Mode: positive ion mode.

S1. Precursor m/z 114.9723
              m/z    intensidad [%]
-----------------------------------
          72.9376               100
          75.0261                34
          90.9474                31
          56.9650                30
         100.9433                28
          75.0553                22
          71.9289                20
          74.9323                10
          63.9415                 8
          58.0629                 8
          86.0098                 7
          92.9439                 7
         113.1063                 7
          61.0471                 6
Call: Likely inorganic or metal-containing ion. tR 396 s.

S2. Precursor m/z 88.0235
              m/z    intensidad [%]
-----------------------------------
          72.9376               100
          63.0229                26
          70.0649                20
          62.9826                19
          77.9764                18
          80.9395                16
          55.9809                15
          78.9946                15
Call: No formula scored well. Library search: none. tR 411 s.

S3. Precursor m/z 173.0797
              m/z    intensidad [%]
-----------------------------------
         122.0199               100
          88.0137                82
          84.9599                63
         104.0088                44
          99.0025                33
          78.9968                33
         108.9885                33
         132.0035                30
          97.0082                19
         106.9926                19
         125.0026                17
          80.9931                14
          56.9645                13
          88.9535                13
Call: No formula scored well. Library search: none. tR 419 s.

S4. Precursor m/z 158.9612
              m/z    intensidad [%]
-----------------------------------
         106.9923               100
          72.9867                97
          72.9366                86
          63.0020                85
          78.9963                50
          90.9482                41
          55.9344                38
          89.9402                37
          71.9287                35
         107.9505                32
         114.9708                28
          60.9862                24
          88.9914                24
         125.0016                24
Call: Likely inorganic or metal-containing ion. tR 436 s.

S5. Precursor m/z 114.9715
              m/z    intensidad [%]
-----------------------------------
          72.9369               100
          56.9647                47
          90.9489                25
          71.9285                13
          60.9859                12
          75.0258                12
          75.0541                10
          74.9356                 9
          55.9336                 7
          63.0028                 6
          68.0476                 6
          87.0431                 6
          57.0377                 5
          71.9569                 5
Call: Likely inorganic or metal-containing ion. tR 436 s.

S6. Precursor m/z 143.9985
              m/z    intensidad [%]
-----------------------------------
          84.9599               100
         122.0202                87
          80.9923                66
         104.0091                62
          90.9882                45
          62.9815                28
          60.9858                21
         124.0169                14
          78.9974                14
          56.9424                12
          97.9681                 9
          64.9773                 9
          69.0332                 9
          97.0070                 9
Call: No formula scored well. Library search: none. tR 438 s.

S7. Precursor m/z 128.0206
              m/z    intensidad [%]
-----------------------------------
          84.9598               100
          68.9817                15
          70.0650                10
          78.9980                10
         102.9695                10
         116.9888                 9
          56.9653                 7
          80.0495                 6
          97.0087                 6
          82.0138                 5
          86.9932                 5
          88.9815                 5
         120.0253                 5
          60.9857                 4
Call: No formula scored well. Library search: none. tR 446 s.

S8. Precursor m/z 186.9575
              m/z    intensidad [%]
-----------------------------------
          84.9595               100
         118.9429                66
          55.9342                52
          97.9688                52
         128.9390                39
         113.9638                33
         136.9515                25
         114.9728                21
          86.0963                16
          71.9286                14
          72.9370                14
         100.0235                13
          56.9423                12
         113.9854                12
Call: No formula scored well. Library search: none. tR 452 s.

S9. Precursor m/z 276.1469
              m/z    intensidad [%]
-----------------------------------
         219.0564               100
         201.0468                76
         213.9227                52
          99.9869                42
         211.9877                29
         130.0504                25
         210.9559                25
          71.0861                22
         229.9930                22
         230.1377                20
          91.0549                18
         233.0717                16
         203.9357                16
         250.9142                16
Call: Small ions: 91.0549 C7H7+, 71.0861 C5H11+. Often a marker: 91.0549 (benzyl or tropylium); isomers are possible. No formula scored well. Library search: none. tR 460 s.

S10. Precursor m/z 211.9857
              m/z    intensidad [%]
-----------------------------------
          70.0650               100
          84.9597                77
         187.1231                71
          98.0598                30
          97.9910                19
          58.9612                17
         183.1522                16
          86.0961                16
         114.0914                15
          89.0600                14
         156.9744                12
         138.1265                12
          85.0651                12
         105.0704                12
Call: No formula scored well. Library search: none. tR 463 s.

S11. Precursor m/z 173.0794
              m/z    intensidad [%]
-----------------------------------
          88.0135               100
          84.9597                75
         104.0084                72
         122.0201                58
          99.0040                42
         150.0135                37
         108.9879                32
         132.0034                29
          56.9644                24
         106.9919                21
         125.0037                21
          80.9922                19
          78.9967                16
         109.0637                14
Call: Losses from the precursor: CH2O2 + H2O to 109.0637. Best ion formula, uncertain: C6H14NaO4+. The call may need more than this one scan. Much of the strong signal is not assigned to this ion. tR 467 s.

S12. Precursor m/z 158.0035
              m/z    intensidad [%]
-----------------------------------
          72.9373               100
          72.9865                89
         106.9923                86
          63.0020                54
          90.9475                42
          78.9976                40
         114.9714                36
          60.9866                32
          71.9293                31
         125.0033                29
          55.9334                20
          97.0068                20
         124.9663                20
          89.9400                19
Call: Likely inorganic or metal-containing ion. tR 468 s.

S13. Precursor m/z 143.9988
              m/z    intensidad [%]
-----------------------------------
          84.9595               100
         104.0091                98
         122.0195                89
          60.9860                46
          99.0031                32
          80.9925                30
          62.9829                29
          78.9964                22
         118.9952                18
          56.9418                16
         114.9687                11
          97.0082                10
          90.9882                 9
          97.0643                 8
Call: No formula scored well. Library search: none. tR 469 s.

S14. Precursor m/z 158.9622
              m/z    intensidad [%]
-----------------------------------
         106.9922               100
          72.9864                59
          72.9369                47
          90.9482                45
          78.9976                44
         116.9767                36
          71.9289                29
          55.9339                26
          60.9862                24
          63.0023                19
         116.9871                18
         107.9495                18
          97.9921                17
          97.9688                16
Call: Likely inorganic or metal-containing ion. tR 471 s.

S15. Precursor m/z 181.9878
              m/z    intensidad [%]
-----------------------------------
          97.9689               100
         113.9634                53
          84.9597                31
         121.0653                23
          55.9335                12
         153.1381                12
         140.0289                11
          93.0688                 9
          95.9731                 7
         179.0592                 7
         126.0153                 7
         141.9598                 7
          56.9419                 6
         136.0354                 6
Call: No formula scored well. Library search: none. tR 474 s.

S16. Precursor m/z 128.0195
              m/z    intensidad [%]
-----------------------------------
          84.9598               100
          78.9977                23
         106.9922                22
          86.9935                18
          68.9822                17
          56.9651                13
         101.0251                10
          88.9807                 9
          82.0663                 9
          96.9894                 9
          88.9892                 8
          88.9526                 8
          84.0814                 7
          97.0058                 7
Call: No formula scored well. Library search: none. tR 477 s.

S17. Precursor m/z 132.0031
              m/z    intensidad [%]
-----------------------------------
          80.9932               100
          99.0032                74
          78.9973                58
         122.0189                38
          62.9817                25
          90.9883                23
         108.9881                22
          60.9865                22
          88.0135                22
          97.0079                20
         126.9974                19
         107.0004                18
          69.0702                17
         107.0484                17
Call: Likely metal adduct ion. tR 480 s.

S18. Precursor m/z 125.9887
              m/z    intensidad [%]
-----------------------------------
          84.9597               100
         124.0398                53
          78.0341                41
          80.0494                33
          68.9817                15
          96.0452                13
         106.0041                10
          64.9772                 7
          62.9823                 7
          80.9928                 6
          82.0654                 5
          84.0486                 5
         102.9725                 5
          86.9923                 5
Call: No formula scored well. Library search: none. tR 483 s.

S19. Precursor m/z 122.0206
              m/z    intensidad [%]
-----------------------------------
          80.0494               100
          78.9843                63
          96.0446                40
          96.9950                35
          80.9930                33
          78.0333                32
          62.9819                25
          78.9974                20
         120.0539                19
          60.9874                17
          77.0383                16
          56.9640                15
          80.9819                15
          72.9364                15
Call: No formula scored well. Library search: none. tR 484 s.

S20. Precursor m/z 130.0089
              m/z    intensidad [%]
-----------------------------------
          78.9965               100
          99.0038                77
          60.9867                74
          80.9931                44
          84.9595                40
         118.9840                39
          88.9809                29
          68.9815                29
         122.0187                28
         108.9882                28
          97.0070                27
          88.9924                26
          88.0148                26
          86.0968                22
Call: No formula scored well. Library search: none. tR 485 s.

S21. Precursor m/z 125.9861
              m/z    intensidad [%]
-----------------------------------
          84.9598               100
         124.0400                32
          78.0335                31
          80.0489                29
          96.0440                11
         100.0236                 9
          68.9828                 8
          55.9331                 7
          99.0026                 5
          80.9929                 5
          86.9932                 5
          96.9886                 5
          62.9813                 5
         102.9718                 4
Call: No formula scored well. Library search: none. tR 492 s.

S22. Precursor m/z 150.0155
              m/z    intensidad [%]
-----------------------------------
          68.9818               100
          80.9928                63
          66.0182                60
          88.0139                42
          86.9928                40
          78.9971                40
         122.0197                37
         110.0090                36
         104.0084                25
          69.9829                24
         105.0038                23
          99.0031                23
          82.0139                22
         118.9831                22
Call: No formula scored well. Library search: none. tR 493 s.

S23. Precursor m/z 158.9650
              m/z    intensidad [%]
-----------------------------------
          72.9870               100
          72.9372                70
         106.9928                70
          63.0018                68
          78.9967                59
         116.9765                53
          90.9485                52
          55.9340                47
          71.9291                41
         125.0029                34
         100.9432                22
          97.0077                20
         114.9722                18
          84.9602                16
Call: Likely inorganic or metal-containing ion. tR 495 s.

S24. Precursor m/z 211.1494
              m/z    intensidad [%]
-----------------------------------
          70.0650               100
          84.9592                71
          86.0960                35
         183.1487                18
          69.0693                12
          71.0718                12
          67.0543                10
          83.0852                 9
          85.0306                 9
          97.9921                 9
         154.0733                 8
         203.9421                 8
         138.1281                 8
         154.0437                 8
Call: Small ions: 83.0852 C6H11+, 69.0693 C5H9+, 67.0543 C5H7+. No formula scored well. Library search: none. tR 499 s.

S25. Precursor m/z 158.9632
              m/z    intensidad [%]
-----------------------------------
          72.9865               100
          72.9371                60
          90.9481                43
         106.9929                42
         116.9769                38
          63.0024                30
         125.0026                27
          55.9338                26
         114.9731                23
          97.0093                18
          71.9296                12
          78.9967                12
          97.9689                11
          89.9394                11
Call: Likely inorganic or metal-containing ion. tR 501 s.

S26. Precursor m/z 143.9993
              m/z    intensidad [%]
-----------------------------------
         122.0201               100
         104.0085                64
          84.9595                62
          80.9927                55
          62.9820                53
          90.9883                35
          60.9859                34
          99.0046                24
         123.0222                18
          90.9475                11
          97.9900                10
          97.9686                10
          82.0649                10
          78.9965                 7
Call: No formula scored well. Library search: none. tR 502 s.

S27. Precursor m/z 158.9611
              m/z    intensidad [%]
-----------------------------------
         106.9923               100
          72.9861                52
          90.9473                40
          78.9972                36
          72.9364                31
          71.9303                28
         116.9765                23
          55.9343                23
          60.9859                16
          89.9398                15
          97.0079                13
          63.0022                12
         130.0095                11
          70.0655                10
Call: Likely inorganic or metal-containing ion. tR 507 s.

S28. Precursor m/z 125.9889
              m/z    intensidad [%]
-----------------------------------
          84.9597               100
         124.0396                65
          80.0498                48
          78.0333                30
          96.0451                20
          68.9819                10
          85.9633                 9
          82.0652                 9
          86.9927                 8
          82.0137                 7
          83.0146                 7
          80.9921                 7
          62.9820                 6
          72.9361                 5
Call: No formula scored well. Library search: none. tR 512 s.

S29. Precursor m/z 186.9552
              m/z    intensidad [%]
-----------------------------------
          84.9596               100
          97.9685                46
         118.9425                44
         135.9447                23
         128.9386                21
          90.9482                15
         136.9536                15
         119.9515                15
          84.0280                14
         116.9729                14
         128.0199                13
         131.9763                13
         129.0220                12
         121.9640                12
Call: No formula scored well. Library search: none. tR 519 s.

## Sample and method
Instrument: maXis
This injection: run type: blank
Dataset: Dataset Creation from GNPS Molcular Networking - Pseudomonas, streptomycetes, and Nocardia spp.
Keywords: paired omics, Pseudomonas, Nocardia, Streptomycetes
Accession: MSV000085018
